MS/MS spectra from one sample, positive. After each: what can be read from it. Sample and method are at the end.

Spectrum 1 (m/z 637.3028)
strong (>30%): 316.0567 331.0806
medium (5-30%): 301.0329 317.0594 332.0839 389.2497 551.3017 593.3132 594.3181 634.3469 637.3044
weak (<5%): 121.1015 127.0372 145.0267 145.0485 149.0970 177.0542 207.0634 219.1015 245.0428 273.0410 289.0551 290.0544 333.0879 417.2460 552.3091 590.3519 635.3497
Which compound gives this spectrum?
Candidate ion formulas, none certain: C33H49O10S+ (score 0.12, explains 81%). Precursor loses CO2 to 593.3132. Observed at 3.4 min.

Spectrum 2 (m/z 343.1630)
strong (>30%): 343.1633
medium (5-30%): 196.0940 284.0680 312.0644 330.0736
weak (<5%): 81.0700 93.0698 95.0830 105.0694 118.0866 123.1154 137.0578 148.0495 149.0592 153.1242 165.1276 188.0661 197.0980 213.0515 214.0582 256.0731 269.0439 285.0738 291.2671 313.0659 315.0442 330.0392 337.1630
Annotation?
The ion is C17H24N2NaO4+. A better scan would help confirm this. Observed at 3.4 min.

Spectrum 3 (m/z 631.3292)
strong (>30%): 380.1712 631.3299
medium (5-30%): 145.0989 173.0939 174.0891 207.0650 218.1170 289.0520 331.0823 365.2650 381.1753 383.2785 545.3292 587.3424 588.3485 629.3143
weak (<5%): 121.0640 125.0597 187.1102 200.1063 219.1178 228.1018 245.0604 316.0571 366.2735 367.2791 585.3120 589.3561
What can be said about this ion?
Best ion formula, uncertain: C29H52NaO13+. A better scan would help confirm this. Observed at 3.5 min.

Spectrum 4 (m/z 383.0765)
strong (>30%): 105.0331 [C7H5O+]
medium (5-30%): 106.0354 313.1412 383.0750 [C20H15O8+ precursor]
weak (<5%): 77.0381 148.9878 194.0063 257.0779 271.0990
Best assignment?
Best ion formula, uncertain: C20H15O8+. A better scan would help confirm this. Observed at 3.6 min.
Chance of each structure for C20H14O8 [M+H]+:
- (3,8-diacetyloxy-2-oxochromen-4-yl) benzoate, CC(=O)Oc1c(OC(=O)c2ccccc2)c2cccc(OC(C)=O)c2oc1=O (12%)
- (4,8-diacetyloxy-2-oxochromen-3-yl) benzoate, CC(=O)Oc1c(OC(=O)c2ccccc2)c(=O)oc2c(OC(C)=O)cccc12 (11%)
- (4,5-diacetyloxy-2-oxochromen-3-yl) benzoate, CC(=O)Oc1cccc2oc(=O)c(OC(=O)c3ccccc3)c(OC(C)=O)c12 (8%)
- (3,7-diacetyloxy-2-oxochromen-4-yl) benzoate, CC(=O)Oc1ccc2c(OC(=O)c3ccccc3)c(OC(C)=O)c(=O)oc2c1 (6%)
- (3,5-diacetyloxy-2-oxochromen-4-yl) benzoate, CC(=O)Oc1c(OC(=O)c2ccccc2)c2c(OC(C)=O)cccc2oc1=O (6%)
- none of these (57%)

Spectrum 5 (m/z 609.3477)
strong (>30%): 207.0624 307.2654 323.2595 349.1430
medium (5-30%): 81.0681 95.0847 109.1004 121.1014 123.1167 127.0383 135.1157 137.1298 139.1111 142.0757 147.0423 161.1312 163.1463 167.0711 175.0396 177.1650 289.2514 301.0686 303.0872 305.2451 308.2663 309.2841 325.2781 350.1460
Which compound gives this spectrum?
Best ion formula, uncertain: C29H53O13+. Another ion of the same compound would help confirm this. Observed at 3.6 min.

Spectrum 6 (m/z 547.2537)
strong (>30%): 176.0702 [C10H10NO2+] 469.2216 [C28H29N4O3+ (loss of C2H6O3)]
medium (5-30%): 109.0998 [C8H13+] 127.0389 [C6H7O3+] 134.0614 145.1032 147.1178 161.0957 [C11H13O+] 169.0992 177.0724 178.0506 187.1136 285.1639 [C22H21+] 300.1596 [C18H22NO3+] 302.0982 355.1904 367.1154 [C21H19O6+] 383.1101 [C19H17N3O6+•] 405.2080 424.2210 [C24H30N3O4+] 433.2088 441.2275 451.2128 [C28H27N4O2+ (loss of C2H8O4)] 452.2121 470.2225 487.2318 [C28H31N4O4+ (loss of C2H4O2)] 545.1715 545.3233
Identity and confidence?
Best ion formula, uncertain: C30H35N4O6+. Observed at 3.7 min.

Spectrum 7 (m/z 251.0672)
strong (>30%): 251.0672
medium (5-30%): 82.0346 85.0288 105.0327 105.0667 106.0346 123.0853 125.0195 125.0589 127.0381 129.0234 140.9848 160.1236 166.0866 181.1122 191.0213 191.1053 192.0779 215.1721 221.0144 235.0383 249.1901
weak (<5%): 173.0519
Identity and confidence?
The ion is C14H12NaO3+. Another ion of the same compound would help confirm this. Observed at 3.7 min.

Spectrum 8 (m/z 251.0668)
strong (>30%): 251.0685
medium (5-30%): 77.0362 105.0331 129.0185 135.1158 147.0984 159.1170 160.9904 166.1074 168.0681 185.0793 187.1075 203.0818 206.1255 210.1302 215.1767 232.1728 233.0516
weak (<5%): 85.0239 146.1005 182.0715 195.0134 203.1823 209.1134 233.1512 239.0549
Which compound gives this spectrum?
The ion is C14H12NaO3+. Another ion of the same compound would help confirm this. Observed at 3.7 min.

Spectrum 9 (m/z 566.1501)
strong (>30%): 301.0699 [C16H13O6+] 318.0971 [C16H16NO6+] 566.1498 [C25H28NO14+ precursor]
medium (5-30%): 95.0848 [C7H11+] 123.1155 [C9H15+] 127.0368 137.1342 145.0499 [C6H9O4+] 149.0946 [C10H13O+] 162.0547 [C9H8NO2+] 239.1248 240.0657 [C14H10NO3+] 249.0622 257.0670 [C14H11NO4+•] 258.0497 274.0697 [C14H12NO5+] 283.2621 285.0627 [C15H11NO5+•] 288.0529 300.1581 [C18H22NO3+] 302.0681 311.1548 319.0997 361.2328 433.1100 [C21H21O10+] 563.2466 564.1762 564.2446
Which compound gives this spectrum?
Best ion formula, uncertain: C25H28NO14+. Observed at 3.7 min.

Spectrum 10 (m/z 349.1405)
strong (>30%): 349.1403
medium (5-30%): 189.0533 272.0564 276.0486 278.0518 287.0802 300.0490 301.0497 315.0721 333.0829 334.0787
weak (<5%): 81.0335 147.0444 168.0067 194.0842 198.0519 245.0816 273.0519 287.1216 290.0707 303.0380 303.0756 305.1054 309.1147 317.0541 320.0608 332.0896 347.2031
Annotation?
Best ion formula, uncertain: C20H22NaO4+. Another ion of the same compound would help confirm this. Observed at 3.7 min.

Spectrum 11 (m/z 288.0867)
strong (>30%): 273.0614 [C14H11NO5+•] 288.0871 [C15H14NO5+ precursor]
medium (5-30%): 229.0829 230.0450 [C12H8NO4+ (loss of C3H6O)] 231.0451 258.0388 [C13H8NO5+ (loss of C2H6)] 259.0398 274.0697 [C14H12NO5+ (loss of CH2)]
weak (<5%): 95.0814 123.1170 124.0389 147.0542 149.1292 151.0945 161.0920 173.0993 182.1017 184.0395 203.0610 208.1124 214.0639 224.9976 243.0429 243.2183 244.0643 269.0464 269.2488 271.1345
Identity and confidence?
Ion C15H14NO5+, likely [M+H]+ of C15H13NO5; structure open. Observed at 3.8 min.
Chance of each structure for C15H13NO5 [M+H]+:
- Citrusinine II, COc1c(O)cc(O)c2c(=O)c3cccc(O)c3n(C)c12 (14%)
- Grandisine III, COc1c(O)ccc2c(=O)c3c(O)cc(O)cc3n(C)c12 (8%)
- 2-(4,8-dimethoxyfuro[2,3-b]quinolin-7-yl)oxyacetaldehyde, COc1c2ccoc2nc2c(OC)c(OCC=O)ccc12 (6%)
- none of these (72%)

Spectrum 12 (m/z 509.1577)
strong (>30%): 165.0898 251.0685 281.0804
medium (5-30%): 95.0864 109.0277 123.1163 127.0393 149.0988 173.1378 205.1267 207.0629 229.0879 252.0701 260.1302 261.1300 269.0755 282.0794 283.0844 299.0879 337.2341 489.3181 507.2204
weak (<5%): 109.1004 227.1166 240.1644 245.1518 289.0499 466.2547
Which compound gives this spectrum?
By mass alone: 127.0393 C6H7O3+, 123.1163 C9H15+. Observed at 3.8 min.

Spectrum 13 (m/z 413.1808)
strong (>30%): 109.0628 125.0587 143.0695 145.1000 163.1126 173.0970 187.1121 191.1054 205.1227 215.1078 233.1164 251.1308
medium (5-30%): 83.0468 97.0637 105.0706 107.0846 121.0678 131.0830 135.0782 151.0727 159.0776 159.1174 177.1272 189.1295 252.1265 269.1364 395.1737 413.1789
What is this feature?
Best ion formula, uncertain: C20H29O9+. A better scan would help confirm this. Observed at 3.8 min.

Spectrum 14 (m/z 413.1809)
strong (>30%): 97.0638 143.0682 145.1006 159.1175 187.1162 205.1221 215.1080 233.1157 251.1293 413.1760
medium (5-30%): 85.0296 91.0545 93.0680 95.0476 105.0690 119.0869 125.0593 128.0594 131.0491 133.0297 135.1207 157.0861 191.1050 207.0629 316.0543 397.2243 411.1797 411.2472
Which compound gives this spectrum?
Ion C20H29O9+, likely [M+H]+ of C20H28O9; structure open. Observed at 3.8 min.

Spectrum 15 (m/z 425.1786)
strong (>30%): 289.0545 [C11H13O9+] 425.1770 [C19H30NaO9+ precursor]
medium (5-30%): 109.0995 117.0904 [C6H13O2+] 127.0404 145.0283 [C9H5O2+] 145.1039 161.0997 163.1128 167.0727 169.1041 182.0757 185.0434 [C8H9O5+] 195.0841 195.1347 [C10H20NaO2+] 245.0653 [C10H13O7+] 272.0541 283.0862 290.0580 374.0781 393.2245 394.0963 423.1585 423.1876
weak (<5%): 163.1502 167.1141 288.1064 395.0689
Identity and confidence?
Best ion formula, uncertain: C19H30NaO9+. A better scan would help confirm this. Observed at 3.8 min.

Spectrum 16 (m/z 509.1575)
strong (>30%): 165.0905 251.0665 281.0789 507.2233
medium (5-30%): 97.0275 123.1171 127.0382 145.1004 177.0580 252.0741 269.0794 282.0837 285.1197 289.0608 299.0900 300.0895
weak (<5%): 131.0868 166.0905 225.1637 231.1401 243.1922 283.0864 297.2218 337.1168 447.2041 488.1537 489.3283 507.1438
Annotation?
By mass alone: 145.1004 C11H13+, 123.1171 C9H15+. Observed at 3.8 min.

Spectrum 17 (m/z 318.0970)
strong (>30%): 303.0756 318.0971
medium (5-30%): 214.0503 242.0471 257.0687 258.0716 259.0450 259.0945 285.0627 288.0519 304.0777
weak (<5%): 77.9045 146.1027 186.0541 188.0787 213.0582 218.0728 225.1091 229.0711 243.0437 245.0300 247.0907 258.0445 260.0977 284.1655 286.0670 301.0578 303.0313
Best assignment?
The ion is C16H16NO6+. A better scan would help confirm this. Observed at 3.8 min.

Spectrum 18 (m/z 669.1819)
strong (>30%): 175.0390 [C10H7O3+] 207.0646 [C11H11O4+] 343.0817 [C18H15O7+] 669.1826 [C33H33O15+ precursor]
medium (5-30%): 117.0902 [C6H13O2+] 119.0495 [C8H7O+] 147.0430 [C9H7O2+] 177.0544 [C10H9O3+] 179.0687 [C10H11O3+] 197.1168 [C11H17O3+] 208.0673 298.1366 300.0592 313.0724 328.0577 344.0815 345.2369 349.1444 361.0914 [C18H17O8+] 425.3091 445.1134 [C22H21O10+] 463.1185 651.1675 [C33H31O14+ (loss of H2O)] 666.3431 667.2853 667.3305
weak (<5%): 167.0695 [C9H11O3+] 301.0697 [C16H13O6+]
What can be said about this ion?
Ion C33H33O15+, likely [M+H]+ of C33H32O15; structure open. Observed at 3.8 min.
Chance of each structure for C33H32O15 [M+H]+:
- COc1cc(C=CC(=O)OC2C(c3c(O)c(OC)c(O)c4c(=O)cc(-c5ccc(O)cc5)oc34)OC(CO)C(O)C2O)cc(OC)c1O (in silico) (4%)
- COc1cc(C=CC(=O)OCC2OC(c3c(O)c(OC)c(O)c4c(=O)cc(-c5ccc(O)cc5)oc34)C(O)C(O)C2O)cc(OC)c1O (in silico) (4%)
- COc1cc(-c2cc(=O)c3c(O)cc(O)c(C4OC(CO)C(O)C(O)C4OC(=O)C=Cc4cc(OC)c(O)c(OC)c4)c3o2)ccc1O (in silico) (3%)
- none of these (89%)

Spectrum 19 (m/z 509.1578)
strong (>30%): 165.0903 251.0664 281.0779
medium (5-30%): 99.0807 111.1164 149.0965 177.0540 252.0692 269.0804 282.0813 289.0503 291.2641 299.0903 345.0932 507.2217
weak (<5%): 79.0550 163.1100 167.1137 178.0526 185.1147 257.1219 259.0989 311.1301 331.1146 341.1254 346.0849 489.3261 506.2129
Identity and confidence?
By mass alone: 111.1164 C8H15+, 99.0807 C6H11O+. Observed at 3.8 min.

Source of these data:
Organism: Citrus sinensis
Mass spectrometer: maXis 4G
Preparation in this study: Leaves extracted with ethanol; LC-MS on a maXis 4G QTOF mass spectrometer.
Method: maXis 4G LC-MS
Material: leaf
Extract: ethanol
Study: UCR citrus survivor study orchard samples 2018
